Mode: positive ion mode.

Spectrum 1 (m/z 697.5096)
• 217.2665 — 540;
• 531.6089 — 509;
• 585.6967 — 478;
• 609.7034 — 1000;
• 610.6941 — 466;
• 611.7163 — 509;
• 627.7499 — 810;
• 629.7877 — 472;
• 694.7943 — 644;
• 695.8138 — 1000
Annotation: Tentative composition C42H70N2O4P+. Another ion of the same compound would help confirm this. Much of the strong signal is not assigned to this ion. tR 703 s.

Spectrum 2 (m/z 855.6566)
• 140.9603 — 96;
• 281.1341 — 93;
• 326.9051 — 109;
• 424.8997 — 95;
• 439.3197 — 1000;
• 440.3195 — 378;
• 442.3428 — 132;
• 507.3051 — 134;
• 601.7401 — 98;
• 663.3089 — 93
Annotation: Tentative composition C54H88NaO6+. This scan alone may not settle the call. tR 479 s.

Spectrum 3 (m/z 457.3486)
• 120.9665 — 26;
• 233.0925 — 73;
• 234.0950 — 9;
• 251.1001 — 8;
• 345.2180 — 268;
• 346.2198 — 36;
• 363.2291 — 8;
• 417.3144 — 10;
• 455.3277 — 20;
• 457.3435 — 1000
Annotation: Likely Tris(2-ethylhexyl)phosphate, CCCCC(CC)COP(=O)(OCC(CC)CCCC)OCC(CC)CCCC (C24H51O4P, [M+Na]+). Likely class: Organic phosphoric acids and derivatives. tR 674 s.
Structure candidates for C24H51O4P [M+Na]+, most likely first: Tris(2-ethylhexyl)phosphate, CCCCC(CC)COP(=O)(OCC(CC)CCCC)OCC(CC)CCCC, p=0.81; trioctyl phosphate, CCCCCCCCOP(=O)(OCCCCCCCC)OCCCCCCCC, p=0.05; none of these, p=0.14
Assigned peaks: 345.2180 C16H35NaO4P+; 457.3435 precursor

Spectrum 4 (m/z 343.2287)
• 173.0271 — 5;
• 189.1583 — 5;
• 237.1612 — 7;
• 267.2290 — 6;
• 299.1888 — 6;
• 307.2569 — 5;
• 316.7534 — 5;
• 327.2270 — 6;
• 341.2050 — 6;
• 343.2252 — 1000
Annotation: Tentative composition C22H31O3+. This scan alone may not settle the call. tR 457 s.

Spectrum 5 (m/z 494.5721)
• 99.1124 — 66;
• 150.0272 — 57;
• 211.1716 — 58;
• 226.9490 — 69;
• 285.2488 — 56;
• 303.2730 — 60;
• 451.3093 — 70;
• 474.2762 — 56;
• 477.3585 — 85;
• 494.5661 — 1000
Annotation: Tentative composition C34H72N+. This scan alone may not settle the call. tR 591 s.

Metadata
Organism or sample type: Cyanobacteria
Mass spectrometer: maXis
Study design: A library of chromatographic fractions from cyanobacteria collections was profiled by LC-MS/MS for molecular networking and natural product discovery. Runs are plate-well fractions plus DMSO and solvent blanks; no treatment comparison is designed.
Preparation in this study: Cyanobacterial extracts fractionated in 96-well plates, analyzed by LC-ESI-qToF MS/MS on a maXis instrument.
This injection: method: LC-ESI-qToF MS/MS, maXis
Project: Cyanobacteria
Accession: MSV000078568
